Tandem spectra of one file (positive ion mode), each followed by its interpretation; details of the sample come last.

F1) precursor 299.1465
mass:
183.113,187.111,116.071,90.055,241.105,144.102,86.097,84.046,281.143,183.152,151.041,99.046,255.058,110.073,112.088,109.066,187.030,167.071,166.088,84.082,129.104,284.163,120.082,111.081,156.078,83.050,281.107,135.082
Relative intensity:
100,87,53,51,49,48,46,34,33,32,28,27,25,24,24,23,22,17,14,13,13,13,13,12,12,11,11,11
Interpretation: By mass alone: 144.102 C7H14NO2+, 116.071 C5H10NO2+, 90.055 C3H8NO2+, 86.097 C5H12N+. Often a marker: 86.097 (leucine or isoleucine immonium); isomers are possible. tR 0.8 min.

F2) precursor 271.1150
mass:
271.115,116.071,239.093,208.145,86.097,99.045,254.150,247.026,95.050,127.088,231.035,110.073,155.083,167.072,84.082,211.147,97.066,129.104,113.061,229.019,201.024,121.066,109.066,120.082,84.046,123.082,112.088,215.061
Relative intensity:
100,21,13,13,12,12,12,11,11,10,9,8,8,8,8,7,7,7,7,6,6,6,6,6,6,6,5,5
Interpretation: By mass alone: 116.071 C5H10NO2+, 99.045 C5H7O2+, 95.050 C6H7O+. tR 0.8 min.

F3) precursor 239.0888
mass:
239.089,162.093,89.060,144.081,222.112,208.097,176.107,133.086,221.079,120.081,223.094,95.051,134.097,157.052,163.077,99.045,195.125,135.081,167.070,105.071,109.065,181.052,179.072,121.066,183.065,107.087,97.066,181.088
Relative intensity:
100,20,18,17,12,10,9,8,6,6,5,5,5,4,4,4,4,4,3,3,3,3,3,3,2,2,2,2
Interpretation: Precursor loses H2O to 221.079. By mass alone: 144.081 C10H10N+, 134.097 C9H12N+, 133.086 C6H13O3+, 120.081 C8H10N+, 109.065 C7H9O+, 89.060 C4H9O2+. Often a marker: 133.086 (polyethylene glycol unit), 120.081 (phenylalanine immonium), 89.060 (polyethylene glycol unit); isomers are possible. tR 0.9 min.

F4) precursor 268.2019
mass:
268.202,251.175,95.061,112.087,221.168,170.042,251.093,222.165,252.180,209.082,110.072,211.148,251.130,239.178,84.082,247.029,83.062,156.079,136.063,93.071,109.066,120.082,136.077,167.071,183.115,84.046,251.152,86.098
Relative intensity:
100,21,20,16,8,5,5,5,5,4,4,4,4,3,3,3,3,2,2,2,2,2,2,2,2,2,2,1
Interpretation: Tentatively CCCCCC(CC)NC(Cc1cnc[nH]1)C(=O)O or a related isomer (C14H25N3O2, [M+H]+). tR 0.9 min.
Ranked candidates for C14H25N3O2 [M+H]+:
  CCCCCC(CC)NC(Cc1cnc[nH]1)C(=O)O 0.33
  octan-2-yl 2-amino-3-(1H-imidazol-5-yl)propanoate, CCCCCCC(C)OC(=O)C(N)Cc1cnc[nH]1 0.04
  none of these 0.63
Peak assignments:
  95.061: C5H7N2+
  110.072: C5H8N3+
  112.087: C5H10N3+
  136.063: C7H8N2O+•
  251.175: C14H23N2O2+ loss of NH3
  268.202: C14H26N3O2+ (precursor)

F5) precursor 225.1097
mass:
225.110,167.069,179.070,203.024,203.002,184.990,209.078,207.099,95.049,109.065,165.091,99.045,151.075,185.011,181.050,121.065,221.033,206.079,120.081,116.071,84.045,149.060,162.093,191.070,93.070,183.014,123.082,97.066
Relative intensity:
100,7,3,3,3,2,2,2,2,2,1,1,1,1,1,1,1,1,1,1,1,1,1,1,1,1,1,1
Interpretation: Precursor loses H2O to 207.099. By mass alone: 120.081 C8H10N+, 116.071 C5H10NO2+, 99.045 C5H7O2+. Often a marker: 120.081 (phenylalanine immonium); isomers are possible. tR 0.9 min.

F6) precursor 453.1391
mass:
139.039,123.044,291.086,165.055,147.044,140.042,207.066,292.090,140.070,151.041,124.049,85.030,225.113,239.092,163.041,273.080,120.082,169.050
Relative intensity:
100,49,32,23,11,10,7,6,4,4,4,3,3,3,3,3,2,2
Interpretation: Tentatively Catechin 7-O-glucopyranoside, OCC1OC(Oc2cc(O)c3c(c2)OC(c2ccc(O)c(O)c2)C(O)C3)C(O)C(O)C1O or a related isomer (C21H24O11, [M+H]+). Likely class: Flavonoids. tR 0.9 min.
Ranked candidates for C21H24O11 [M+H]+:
  Catechin 7-O-glucopyranoside, OCC1OC(Oc2cc(O)c3c(c2)OC(c2ccc(O)c(O)c2)C(O)C3)C(O)C(O)C1O 0.50
  Catechin-5-O-glucoside, OCC1OC(Oc2cc(O)cc3c2CC(O)C(c2ccc(O)c(O)c2)O3)C(O)C(O)C1O 0.17
  Catechin 4'-O-glucopyranoside, OCC1OC(Oc2ccc(C3Oc4cc(O)cc(O)c4CC3O)cc2O)C(O)C(O)C1O 0.07
  Catechin 3'-glucoside, OCC1OC(Oc2cc(C3Oc4cc(O)cc(O)c4CC3O)ccc2O)C(O)C(O)C1O 0.05
  none of these 0.21
Peak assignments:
  123.044: C7H7O2+
  139.039: C7H7O3+
  147.044: C9H7O2+
  165.055: C9H9O3+
  207.066: C11H11O4+
  291.086: C15H15O6+

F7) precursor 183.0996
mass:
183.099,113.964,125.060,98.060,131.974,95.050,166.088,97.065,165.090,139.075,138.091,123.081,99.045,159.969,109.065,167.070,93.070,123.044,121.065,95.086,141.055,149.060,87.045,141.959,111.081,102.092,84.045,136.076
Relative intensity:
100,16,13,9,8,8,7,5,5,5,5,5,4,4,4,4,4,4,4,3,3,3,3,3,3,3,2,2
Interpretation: Composition C6H11N6O+; not identified further. May be an in-source fragment. tR 0.9 min.

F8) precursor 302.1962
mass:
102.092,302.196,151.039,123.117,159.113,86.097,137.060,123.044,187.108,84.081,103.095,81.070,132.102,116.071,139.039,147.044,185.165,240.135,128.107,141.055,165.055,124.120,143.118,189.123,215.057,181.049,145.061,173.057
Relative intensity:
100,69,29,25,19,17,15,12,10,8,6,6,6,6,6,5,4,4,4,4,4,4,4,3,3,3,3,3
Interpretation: Tentatively CC1(C)CC(OC(=O)CCC(=O)O)CC(C)(C)N1CCO (C15H27NO5, [M+H]+). tR 0.9 min.
Ranked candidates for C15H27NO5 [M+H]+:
  CC1(C)CC(OC(=O)CCC(=O)O)CC(C)(C)N1CCO 0.68
  none of these 0.32
Peak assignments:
  81.070: C6H9+
  84.081: C5H10N+
  86.097: C5H12N+
  102.092: C5H12NO+
  116.071: C5H10NO2+
  123.044: C7H7O2+
  123.117: C9H15+
  128.107: C7H14NO+
  132.102: C6H14NO2+
  137.060: C8H9O2+
  139.039: C7H7O3+
  141.055: C7H9O3+
  147.044: C9H7O2+
  151.039: C8H7O3+
  302.196: C15H28NO5+ (precursor)

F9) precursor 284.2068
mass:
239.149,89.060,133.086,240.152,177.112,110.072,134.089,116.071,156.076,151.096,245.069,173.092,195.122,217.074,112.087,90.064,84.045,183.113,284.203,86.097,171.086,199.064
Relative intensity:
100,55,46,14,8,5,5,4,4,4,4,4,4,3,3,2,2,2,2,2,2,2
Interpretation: Tentatively 3,6,9,12,15-Pentaoxaheptadecan-1-ol, CCOCCOCCOCCOCCOCCO (C12H26O6, [M+NH4]+). Likely class: Organooxygen compounds. tR 0.9 min.
Ranked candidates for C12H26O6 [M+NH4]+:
  3,6,9,12,15-Pentaoxaheptadecan-1-ol, CCOCCOCCOCCOCCOCCO 0.53
  none of these 0.47
Peak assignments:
  89.060: C4H9O2+
  133.086: C6H13O3+
  239.149: C10H23O6+ loss of C2H7N

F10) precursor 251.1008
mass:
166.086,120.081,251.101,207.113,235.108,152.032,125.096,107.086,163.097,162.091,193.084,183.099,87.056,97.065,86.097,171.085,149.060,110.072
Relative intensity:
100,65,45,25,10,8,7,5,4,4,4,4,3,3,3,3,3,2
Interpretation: Tentatively Pyroglutamylvaline, CC(C)C(NC(=O)C1CCC(=O)N1)C(=O)O or a related isomer (C10H16N2O4, [M+Na]+). Likely class: Carboxylic acids and derivatives. Another ion of the same compound would help confirm this. tR 0.9 min.
Peak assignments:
  107.086: C8H11+
  120.081: C8H10N+
  152.032: C5H7NNaO3+ loss of C5H9NO
  163.097: C7H15O4+ loss of C3HN2Na
  166.086: C9H12NO2+ loss of CH4NNaO2
  251.101: C10H16N2NaO4+ (precursor)

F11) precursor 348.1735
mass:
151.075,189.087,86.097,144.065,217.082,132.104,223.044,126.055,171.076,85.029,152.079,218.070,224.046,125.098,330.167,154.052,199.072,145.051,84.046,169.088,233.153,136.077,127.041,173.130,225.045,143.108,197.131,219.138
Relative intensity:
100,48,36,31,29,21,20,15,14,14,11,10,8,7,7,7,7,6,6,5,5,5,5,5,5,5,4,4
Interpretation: By mass alone: 144.065 C6H10NO3+, 126.055 C6H8NO2+, 86.097 C5H12N+, 85.029 C4H5O2+. Often a marker: 86.097 (leucine or isoleucine immonium); isomers are possible. tR 1.0 min.

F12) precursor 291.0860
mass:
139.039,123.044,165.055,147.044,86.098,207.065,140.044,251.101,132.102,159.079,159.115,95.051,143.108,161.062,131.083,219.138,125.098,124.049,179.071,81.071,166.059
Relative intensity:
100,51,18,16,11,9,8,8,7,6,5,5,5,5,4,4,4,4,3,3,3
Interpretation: By mass alone: 132.102 C6H14NO2+, 123.044 C7H7O2+. tR 1.0 min.

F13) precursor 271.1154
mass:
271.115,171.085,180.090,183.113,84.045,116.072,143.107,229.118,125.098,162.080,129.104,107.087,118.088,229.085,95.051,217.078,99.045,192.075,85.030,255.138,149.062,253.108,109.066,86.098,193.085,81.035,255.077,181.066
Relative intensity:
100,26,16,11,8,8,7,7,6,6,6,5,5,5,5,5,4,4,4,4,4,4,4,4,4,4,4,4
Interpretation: By mass alone: 143.107 C8H15O2+, 84.045 C4H6NO+. Often a marker: 84.045 (glutamate or glutamine fragment); isomers are possible. tR 1.0 min.

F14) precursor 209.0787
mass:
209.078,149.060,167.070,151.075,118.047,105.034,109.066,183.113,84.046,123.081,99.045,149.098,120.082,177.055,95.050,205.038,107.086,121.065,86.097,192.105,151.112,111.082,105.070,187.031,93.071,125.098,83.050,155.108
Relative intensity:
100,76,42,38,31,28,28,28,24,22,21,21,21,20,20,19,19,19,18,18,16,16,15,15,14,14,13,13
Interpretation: By mass alone: 107.086 C8H11+, 99.045 C5H7O2+, 95.050 C6H7O+, 83.050 C5H7O+. tR 1.0 min.

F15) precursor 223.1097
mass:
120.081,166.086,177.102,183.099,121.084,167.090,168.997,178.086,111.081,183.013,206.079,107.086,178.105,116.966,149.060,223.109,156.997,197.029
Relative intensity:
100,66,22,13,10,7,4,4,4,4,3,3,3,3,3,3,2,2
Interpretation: Tentatively Glycyl-phenylalanine, NCC(=O)NC(Cc1ccccc1)C(=O)O or a related isomer (C11H14N2O3, [M+H]+). tR 1.0 min.
Ranked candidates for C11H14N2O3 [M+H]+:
  Glycyl-phenylalanine, NCC(=O)NC(Cc1ccccc1)C(=O)O 0.11
  none of these 0.89
Peak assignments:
  111.081: C7H11O+
  120.081: C8H10N+
  166.086: C9H12NO2+ loss of C2H3NO
  177.102: C10H13N2O+ loss of CH2O2
  178.086: C10H12NO2+ loss of CH3NO
  223.109: C11H15N2O3+ (precursor)

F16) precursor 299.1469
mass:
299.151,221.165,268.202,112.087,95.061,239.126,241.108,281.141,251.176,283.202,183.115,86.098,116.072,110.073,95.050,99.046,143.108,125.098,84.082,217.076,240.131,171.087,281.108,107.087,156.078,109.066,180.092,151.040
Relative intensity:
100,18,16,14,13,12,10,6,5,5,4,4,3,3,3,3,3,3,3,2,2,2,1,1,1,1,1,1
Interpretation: Precursor loses C2H4O2 to 239.126. By mass alone: 112.087 C5H10N3+, 95.061 C5H7N2+. tR 1.0 min.

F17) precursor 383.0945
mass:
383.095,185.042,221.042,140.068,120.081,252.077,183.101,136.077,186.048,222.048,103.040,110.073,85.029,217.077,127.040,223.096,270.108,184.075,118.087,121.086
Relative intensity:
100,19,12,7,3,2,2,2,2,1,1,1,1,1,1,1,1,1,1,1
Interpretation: Precursor loses C6H10O5 to 221.042. By mass alone: 120.081 C8H10N+. Often a marker: 120.081 (phenylalanine immonium); isomers are possible. tR 1.0 min.

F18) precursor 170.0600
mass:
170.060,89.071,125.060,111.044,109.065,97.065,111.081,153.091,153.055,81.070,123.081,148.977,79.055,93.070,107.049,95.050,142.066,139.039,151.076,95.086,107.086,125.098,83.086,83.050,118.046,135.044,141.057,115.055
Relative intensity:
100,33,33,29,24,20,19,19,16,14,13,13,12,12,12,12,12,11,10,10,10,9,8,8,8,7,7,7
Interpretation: Composition C11H8NO+; not identified further. Another ion of the same compound would help confirm this. Much of the strong signal is not assigned to this ion. tR 1.0 min.

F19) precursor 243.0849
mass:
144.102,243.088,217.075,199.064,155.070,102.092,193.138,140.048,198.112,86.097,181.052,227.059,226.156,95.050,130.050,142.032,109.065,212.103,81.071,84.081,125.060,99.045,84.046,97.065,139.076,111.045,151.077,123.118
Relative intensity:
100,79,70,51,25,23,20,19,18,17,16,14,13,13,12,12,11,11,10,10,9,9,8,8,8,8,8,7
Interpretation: By mass alone: 125.060 C7H9O2+, 109.065 C7H9O+, 99.045 C5H7O2+, 97.065 C6H9O+, 95.050 C6H7O+, 84.081 C5H10N+, 81.071 C6H9+. tR 1.1 min.

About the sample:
Organism or sample type: Homo sapiens
Instrument: Q Exactive
Sample: material: skin swab
Title: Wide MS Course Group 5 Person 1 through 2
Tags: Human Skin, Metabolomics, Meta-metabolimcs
